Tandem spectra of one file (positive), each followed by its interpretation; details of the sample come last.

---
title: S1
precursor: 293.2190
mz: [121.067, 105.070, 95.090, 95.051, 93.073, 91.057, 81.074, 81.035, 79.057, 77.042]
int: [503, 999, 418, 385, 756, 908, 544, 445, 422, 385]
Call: Unassigned. It comes off at 7.3 min.

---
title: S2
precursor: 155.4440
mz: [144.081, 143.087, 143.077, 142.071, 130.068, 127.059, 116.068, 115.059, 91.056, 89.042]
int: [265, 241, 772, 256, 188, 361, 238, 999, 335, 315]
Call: Unknown. It comes off at 7.3 min.

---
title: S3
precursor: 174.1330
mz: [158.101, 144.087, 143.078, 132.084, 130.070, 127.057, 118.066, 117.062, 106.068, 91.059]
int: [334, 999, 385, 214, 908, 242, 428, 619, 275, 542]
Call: Losses from the precursor: C3H6 to 132.084. It comes off at 7.4 min.

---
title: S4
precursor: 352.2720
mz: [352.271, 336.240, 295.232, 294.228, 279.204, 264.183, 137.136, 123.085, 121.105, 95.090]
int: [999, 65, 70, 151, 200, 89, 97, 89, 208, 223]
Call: Ion formula probably C17H38NO6+. This spectrum alone may not be enough to confirm it. It comes off at 7.7 min.

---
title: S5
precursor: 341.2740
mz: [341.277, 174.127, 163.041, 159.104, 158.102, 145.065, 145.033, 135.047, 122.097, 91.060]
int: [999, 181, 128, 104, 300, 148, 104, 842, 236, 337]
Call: By mass alone: 122.097 C8H12N+. It comes off at 7.7 min.

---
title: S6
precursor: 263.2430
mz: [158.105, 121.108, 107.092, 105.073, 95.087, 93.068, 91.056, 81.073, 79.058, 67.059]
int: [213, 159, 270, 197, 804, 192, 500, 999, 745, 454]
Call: Unassigned. It comes off at 7.9 min.

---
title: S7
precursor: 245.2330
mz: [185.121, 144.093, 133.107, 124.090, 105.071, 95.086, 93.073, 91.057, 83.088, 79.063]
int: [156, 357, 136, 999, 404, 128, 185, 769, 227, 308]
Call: Unknown. It comes off at 8.0 min.

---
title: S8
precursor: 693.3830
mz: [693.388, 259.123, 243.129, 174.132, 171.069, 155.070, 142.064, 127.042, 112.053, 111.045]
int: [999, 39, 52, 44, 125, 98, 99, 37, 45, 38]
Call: By mass alone: 111.045 C6H7O2+. It comes off at 8.2 min.

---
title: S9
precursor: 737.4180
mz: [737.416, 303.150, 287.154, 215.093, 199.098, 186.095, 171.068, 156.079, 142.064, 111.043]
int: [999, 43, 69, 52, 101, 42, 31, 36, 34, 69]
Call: Unassigned. It comes off at 8.2 min.

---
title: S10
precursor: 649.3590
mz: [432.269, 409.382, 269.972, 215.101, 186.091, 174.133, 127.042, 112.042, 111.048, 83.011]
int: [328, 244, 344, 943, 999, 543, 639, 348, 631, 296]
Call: Unassigned. It comes off at 8.4 min.

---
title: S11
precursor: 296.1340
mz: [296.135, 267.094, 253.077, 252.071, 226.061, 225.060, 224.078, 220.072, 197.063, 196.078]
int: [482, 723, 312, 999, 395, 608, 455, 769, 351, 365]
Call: Not annotated. It comes off at 9.1 min.

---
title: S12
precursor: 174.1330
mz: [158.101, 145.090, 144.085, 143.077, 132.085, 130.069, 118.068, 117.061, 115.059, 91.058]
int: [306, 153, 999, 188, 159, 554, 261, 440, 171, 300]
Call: Formula candidates: C9H20NS+ (score 0.40, explains 66%). Losses from the precursor: C3H6 to 132.085, C3H9N to 115.059. It comes off at 9.3 min.

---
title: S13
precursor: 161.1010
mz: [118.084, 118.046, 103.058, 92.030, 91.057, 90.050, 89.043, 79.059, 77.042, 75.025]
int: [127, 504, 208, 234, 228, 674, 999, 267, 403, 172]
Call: Ion formula probably C8H17OS+. Confidence 0.59. It comes off at 9.3 min.

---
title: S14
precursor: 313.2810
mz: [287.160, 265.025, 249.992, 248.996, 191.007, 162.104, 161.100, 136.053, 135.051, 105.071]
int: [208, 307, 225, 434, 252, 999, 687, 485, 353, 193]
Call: By mass alone: 105.071 C8H9+. It comes off at 9.4 min.

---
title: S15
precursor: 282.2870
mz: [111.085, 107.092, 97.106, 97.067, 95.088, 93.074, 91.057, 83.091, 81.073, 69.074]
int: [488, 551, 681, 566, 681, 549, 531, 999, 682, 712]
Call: Not annotated. It comes off at 9.5 min.

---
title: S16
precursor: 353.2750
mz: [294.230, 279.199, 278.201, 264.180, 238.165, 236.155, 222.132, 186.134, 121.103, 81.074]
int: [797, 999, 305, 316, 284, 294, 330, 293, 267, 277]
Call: Unknown. It comes off at 9.5 min.

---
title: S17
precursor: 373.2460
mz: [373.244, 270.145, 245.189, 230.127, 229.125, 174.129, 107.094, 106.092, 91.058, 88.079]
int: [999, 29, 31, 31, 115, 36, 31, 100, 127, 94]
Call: By mass alone: 174.129 C12H16N+. It comes off at 9.7 min.

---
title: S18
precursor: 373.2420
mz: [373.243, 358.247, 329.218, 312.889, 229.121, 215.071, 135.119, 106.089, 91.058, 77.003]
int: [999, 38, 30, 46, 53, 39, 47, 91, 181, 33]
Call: Unassigned. It comes off at 9.7 min.

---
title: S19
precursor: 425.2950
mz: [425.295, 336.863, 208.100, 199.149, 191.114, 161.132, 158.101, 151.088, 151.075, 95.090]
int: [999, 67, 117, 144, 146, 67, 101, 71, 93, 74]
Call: By mass alone: 151.088 C8H11N2O+. It comes off at 9.9 min.

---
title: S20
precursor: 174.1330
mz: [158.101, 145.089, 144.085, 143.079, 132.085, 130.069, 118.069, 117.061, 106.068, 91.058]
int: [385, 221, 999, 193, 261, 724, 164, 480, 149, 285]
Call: Formula candidates: C9H20NS+ (score 0.45, explains 59%). Losses from the precursor: C3H6 to 132.085, C4H8 to 118.069. It comes off at 10.0 min.

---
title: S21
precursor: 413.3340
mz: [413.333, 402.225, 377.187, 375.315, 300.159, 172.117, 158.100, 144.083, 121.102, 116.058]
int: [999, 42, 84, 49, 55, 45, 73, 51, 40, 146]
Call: By mass alone: 121.102 C9H13+. It comes off at 10.0 min.

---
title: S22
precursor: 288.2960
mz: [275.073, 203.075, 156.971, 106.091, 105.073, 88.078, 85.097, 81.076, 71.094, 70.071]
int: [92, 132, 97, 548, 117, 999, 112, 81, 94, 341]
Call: Unknown. It comes off at 10.1 min.

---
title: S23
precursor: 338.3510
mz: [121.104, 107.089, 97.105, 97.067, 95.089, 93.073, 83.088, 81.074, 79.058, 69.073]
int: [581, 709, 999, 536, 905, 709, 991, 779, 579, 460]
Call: Unassigned. It comes off at 10.8 min.

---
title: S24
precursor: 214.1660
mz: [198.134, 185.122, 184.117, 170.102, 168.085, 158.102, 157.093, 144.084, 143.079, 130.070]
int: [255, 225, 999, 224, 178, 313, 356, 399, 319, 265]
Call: Losses from the precursor: C4H8 to 158.102. It comes off at 10.9 min.

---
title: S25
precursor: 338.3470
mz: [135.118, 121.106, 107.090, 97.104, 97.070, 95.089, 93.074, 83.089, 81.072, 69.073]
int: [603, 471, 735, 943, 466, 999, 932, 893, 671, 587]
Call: By mass alone: 135.118 C10H15+. It comes off at 11.0 min.

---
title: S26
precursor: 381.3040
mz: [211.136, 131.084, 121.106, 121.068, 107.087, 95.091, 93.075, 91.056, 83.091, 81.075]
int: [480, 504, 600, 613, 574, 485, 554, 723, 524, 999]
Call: Ion formula probably C23H41O4+. Much of the strong signal is not assigned to this ion. It comes off at 11.4 min.

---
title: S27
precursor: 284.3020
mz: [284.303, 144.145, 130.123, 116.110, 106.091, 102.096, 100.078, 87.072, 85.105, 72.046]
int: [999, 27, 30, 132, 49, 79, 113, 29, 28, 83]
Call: No annotation. It comes off at 11.6 min.

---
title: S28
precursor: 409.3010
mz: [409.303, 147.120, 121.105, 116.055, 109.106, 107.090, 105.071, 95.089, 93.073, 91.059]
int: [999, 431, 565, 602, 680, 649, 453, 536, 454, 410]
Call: No annotation. It comes off at 11.8 min.

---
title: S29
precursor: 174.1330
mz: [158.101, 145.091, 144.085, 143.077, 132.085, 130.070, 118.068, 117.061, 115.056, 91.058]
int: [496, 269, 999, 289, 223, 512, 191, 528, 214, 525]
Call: Formula candidates: C9H20NS+ (score 0.40, explains 62%). Losses from the precursor: C3H6 to 132.085. It comes off at 11.9 min.

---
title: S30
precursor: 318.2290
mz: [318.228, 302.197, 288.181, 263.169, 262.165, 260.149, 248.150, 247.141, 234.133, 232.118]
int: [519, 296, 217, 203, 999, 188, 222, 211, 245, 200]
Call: Formula candidates: C16H32NO5+ (score 0.08, explains 29%). Losses from the precursor: C4H8 to 262.165. It comes off at 12.0 min.

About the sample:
Species: Gaeumannomyces graminis
Acquired on: Xevo G2 Q-Tof
Preparation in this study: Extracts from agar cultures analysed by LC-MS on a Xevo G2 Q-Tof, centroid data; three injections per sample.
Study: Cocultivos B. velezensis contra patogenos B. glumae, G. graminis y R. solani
